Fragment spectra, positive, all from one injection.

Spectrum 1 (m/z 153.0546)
65.0388 / 0.091 <C5H5+ (C3H4O3 lost)>
69.0700 / 0.060 <C5H9+ (C3O3 lost)>
79.0543 / 0.043 <C6H7+ (C2H2O3 lost)>
81.0699 / 0.035
83.0492 / 0.032
83.0857 / 0.031
93.0337 / 0.109 <C6H5O+ (C2H4O2 lost)>
93.0700 / 0.122
95.0856 / 0.076
97.0285 / 0.054 <C5H5O2+ (C3H4O lost)>
97.0648 / 0.109 <C6H9O+ (C2O2 lost)>
107.0856 / 0.172
109.1013 / 0.149
110.0362 / 0.065
111.0441 / 1.000 <C6H7O2+ (C2H2O lost)>
111.0806 / 0.070
121.0284 / 0.058 <C7H5O2+ (CH4O lost)>
125.0598 / 0.889 <C7H9O2+ (CO lost)>
125.0961 / 0.073
135.0808 / 0.088
135.1169 / 0.197
153.0548 / 0.728 <C8H9O3+ precursor>
-> Ion C8H9O3+, likely [M+H]+ of C8H8O3; structure open. Estimated probability 0.74. Observed at 22.0 min.

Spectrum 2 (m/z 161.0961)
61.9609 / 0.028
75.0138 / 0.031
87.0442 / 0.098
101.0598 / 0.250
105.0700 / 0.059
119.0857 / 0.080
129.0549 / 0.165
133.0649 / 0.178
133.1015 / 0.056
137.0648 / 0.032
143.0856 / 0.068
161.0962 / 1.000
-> The ion is C11H13O+. This scan alone may not settle the call. Observed at 22.0 min.

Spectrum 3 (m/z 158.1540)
55.0545 / 0.021 <C4H7+ (C5H13NO lost)>
57.0701 / 0.021 <C4H9+ (C5H11NO lost)>
69.0699 / 0.028 <C5H9+ (C4H11NO lost)>
70.0733 / 0.023
95.0857 / 0.034 <C7H11+ (C2H9NO lost)>
96.0887 / 0.023
98.1048 / 0.020
102.0914 / 0.164 <C5H12NO+ (C4H8 lost)>
122.1050 / 0.018
140.0789 / 0.031
140.1153 / 0.050
141.0913 / 0.022
158.1541 / 1.000 <C9H20NO+ precursor>
-> Ion C9H20NO+, likely [M+H]+ of C9H19NO; structure open. Estimated probability 0.89. Observed at 22.1 min.

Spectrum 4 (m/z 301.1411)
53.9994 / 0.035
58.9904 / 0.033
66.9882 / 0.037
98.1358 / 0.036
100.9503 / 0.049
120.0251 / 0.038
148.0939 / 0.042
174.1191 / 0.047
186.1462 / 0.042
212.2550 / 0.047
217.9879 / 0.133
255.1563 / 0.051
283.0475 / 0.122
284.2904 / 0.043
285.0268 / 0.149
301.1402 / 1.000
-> The ion is C16H22NaO4+. This ion alone may not settle the call. Observed at 22.1 min.

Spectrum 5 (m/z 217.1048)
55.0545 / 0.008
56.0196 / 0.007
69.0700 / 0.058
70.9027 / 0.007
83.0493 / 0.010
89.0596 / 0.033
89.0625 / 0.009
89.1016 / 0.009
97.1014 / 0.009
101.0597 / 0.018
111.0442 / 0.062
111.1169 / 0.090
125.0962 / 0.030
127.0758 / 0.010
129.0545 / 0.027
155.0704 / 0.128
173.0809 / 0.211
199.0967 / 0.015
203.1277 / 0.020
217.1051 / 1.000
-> Candidate ion formulas, none certain: C8H18NaO5+ (81% of fragment height). If right, neutral C8H18O5, [M+Na]+. Assuming C8H18NaO5+: fragments: 129.0545 C6H9O3+, 127.0758 C7H11O2+, 125.0962 C8H13O+, 111.0442 C6H7O2+, 101.0597 C5H9O2+, 97.1014 C7H13+, 89.0596 C4H9O2+, 83.0493 C5H7O+, 69.0700 C5H9+. Observed at 22.1 min.

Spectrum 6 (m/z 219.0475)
60.9409 / 0.044
95.0492 / 0.428 <C6H7O+ (C6H4OS lost)>
101.0597 / 0.106
105.0448 / 0.203
141.0005 / 0.761 <C6H5O2S+ (C6H6 lost)>
161.0432 / 0.055
181.8206 / 0.064
188.8573 / 0.054
216.1932 / 0.282
219.0477 / 1.000 <C12H11O2S+ precursor>
-> Tentatively Diphenylsulfone, O=S(=O)(c1ccccc1)c1ccccc1 (C12H10O2S, [M+H]+). This spectrum alone may not be enough to confirm it. Estimated probability 0.65. Observed at 22.2 min.
Candidates for C12H10O2S [M+H]+, with the chance of each: Diphenylsulfone, O=S(=O)(c1ccccc1)c1ccccc1 0.65 | none of these 0.35

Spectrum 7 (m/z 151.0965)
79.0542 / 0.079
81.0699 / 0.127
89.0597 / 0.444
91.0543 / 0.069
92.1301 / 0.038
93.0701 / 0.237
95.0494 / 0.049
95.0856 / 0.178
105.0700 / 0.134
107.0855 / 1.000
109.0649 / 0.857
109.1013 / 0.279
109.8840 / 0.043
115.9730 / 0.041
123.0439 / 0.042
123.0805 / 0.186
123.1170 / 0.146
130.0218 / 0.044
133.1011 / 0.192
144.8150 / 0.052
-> Ion C6H15O4+, likely [M+H]+ of C6H14O4; structure open. Much of the strong signal is not assigned to this ion. Observed at 22.2 min.

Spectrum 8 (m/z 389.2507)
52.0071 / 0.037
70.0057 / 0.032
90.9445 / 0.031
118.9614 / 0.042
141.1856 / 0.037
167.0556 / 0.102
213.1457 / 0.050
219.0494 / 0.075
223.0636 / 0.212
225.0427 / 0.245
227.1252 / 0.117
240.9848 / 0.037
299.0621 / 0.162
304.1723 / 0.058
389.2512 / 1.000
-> Likely siloxane background ion. Estimated probability 0.95. Observed at 22.2 min.

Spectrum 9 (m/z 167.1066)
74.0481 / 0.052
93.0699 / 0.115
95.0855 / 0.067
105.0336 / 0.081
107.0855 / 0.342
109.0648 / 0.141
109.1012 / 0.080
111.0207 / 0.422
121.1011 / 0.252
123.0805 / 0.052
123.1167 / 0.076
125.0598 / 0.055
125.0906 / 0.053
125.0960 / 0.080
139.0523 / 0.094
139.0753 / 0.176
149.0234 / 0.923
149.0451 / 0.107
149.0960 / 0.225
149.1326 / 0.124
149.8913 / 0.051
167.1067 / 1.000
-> Ion C10H15O2+, likely [M+H]+ of C10H14O2; structure open. Observed at 22.2 min.

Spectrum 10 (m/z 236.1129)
57.0339 / 0.044 <C3H5O+ (C6H13NO5 lost)>
71.0401 / 0.038
74.0963 / 0.051
99.9771 / 0.042
100.1073 / 0.053
126.9218 / 0.042
159.0654 / 1.000 <C7H11O4+ (C2H7NO2 lost)>
219.0475 / 0.190
-> [M+NH4]+ of C9H14O6, probably triacetin, CC(=O)OCC(COC(C)=O)OC(C)=O. Estimated probability 0.79. Observed at 22.3 min.
Candidates for C9H14O6 [M+NH4]+, with the chance of each: triacetin, CC(=O)OCC(COC(C)=O)OC(C)=O 0.79 | 1,1-diacetyloxypropan-2-yl acetate, CC(=O)OC(C)C(OC(C)=O)OC(C)=O 0.08 | none of these 0.13

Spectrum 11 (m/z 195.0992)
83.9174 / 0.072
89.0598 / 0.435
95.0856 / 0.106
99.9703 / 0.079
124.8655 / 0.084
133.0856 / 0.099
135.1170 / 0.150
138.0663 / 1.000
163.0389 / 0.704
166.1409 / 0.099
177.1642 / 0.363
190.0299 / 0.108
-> Small ions: 138.0663 C6H8N3O+, 133.0856 C6H13O3+, 95.0856 C7H11+, 89.0598 C4H9O2+. Observed at 22.4 min.

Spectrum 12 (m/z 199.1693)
57.0701 / 0.076 <C4H9+ (C8H14O2 lost)>
61.9198 / 0.058
69.0700 / 0.780 <C5H9+ (C7H14O2 lost)>
71.0493 / 0.087 <C4H7O+ (C8H16O lost)>
81.0700 / 0.093 <C6H9+ (C6H14O2 lost)>
81.9905 / 0.060
83.0855 / 0.174 <C6H11+ (C6H12O2 lost)>
97.1012 / 0.078 <C7H13+ (C5H10O2 lost)>
107.0855 / 0.104 <C8H11+ (C4H12O2 lost)>
111.0806 / 0.087 <C7H11O+ (C5H12O lost)>
111.1169 / 1.000 <C8H15+ (C4H8O2 lost)>
121.1012 / 0.125 <C9H13+ (C3H10O2 lost)>
123.0805 / 0.151
125.0965 / 0.076 <C8H13O+ (C4H10O lost)>
139.0758 / 0.072
153.0922 / 0.078
163.1481 / 0.194 <C12H19+ (2 H2O lost)>
174.8510 / 0.068
181.0860 / 0.076
181.1223 / 0.134
188.0073 / 0.070
-> Ion C12H23O2+, likely [M+H]+ of C12H22O2; structure open. Estimated probability 0.70. Observed at 22.4 min.

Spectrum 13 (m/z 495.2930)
51.0558 / 0.023
55.0309 / 0.034
55.0323 / 0.033
88.0678 / 0.025
158.2059 / 0.025
160.1019 / 0.026
188.1345 / 0.026
197.1140 / 0.025 <C9H18NaO3+>
216.8114 / 0.109
304.1734 / 0.071
319.2251 / 0.038 <C18H32NaO3+ (C7H12O5 lost)>
379.2467 / 0.074 <C20H36NaO5+ (C5H8O3 lost)>
435.2719 / 0.362 <C23H40NaO6+ (C2H4O2 lost)>
495.2931 / 1.000 <C25H44NaO8+ precursor>
-> Best ion formula, uncertain: C25H44NaO8+. Estimated probability 0.77. Observed at 22.4 min.

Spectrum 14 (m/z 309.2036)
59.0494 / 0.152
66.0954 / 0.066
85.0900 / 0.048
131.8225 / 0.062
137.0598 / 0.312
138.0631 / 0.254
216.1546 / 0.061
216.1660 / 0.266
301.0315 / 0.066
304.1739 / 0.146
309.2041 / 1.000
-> The ion is C16H30NaO4+. This ion alone may not settle the call. Observed at 22.4 min.

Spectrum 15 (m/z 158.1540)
52.0171 / 0.023
56.0687 / 0.013
57.0701 / 0.026 <C4H9+ (C5H11NO lost)>
70.0734 / 0.031
89.0435 / 0.016
95.0855 / 0.027 <C7H11+ (C2H9NO lost)>
102.0914 / 0.204 <C5H12NO+ (C4H8 lost)>
116.1072 / 0.027 <C6H14NO+ (C3H6 lost)>
140.1154 / 0.032
158.1541 / 1.000 <C9H20NO+ precursor>
-> Ion C9H20NO+, likely [M+H]+ of C9H19NO; structure open. Estimated probability 0.88. Observed at 22.5 min.

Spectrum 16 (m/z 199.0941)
55.0546 / 0.048 <C4H7+ (C4H9NaO4 lost)>
57.0702 / 0.037 <C4H9+ (C4H7NaO4 lost)>
69.0700 / 0.345 <C5H9+ (C3H7NaO4 lost)>
74.0965 / 0.036
83.0857 / 0.063 <C6H11+ (C2H5NaO4 lost)>
93.0698 / 0.040 <C7H9+ (CH7NaO4 lost)>
97.1015 / 0.068 <C7H13+ (CH3NaO4 lost)>
107.0857 / 0.054 <C8H11+ (H5NaO4 lost)>
111.1169 / 0.415
121.1014 / 0.085
135.1170 / 0.061
139.1123 / 0.037
163.1483 / 0.117
181.1232 / 0.047
181.1586 / 0.061
199.0943 / 1.000 <C8H16NaO4+ precursor>
-> Best ion formula, uncertain: C8H16NaO4+. Estimated probability 0.68. Observed at 22.6 min.

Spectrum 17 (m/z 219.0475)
53.0389 / 0.043 <C4H5+ (C8H6O2S lost)>
55.9184 / 0.050
95.0492 / 0.395 <C6H7O+ (C6H4OS lost)>
101.0600 / 0.064
105.0448 / 0.155
121.0650 / 0.077 <C8H9O+ (C4H2OS lost)>
141.0006 / 0.542 <C6H5O2S+ (*S(=O)(=O)c1ccccc1)>
214.9550 / 0.247
214.9682 / 0.170
219.0477 / 1.000 <C12H11O2S+ precursor>
-> [M+H]+ of C12H10O2S, probably Diphenylsulfone, O=S(=O)(c1ccccc1)c1ccccc1. Likely class: Benzene and substituted derivatives. Estimated probability 0.86. Observed at 22.6 min.
Candidates for C12H10O2S [M+H]+, with the chance of each: Diphenylsulfone, O=S(=O)(c1ccccc1)c1ccccc1 0.86 | none of these 0.14

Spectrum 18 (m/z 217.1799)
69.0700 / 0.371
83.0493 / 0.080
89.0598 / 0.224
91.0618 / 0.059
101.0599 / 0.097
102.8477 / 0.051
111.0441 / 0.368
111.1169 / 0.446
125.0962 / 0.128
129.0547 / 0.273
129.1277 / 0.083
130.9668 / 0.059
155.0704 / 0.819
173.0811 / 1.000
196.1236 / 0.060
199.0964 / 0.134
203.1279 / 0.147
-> Ion C12H25O3+, likely [M+H]+ of C12H24O3; structure open. Observed at 22.6 min.

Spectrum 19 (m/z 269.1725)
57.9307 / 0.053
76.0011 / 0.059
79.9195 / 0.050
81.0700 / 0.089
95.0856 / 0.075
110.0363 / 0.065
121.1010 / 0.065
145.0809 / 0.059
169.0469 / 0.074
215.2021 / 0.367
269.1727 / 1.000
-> Not annotated. Observed at 22.6 min.

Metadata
Instrument: Q Exactive HF
Study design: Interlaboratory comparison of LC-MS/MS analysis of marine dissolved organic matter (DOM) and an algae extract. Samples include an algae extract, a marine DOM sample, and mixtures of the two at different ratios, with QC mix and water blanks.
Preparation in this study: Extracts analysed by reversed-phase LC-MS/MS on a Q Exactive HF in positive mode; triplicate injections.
Run details: run type: pooled QC; method: positive mode LC-MS/MS, Q Exactive HF
Title: DOM Interlab-LCMS 2021 - Lab24
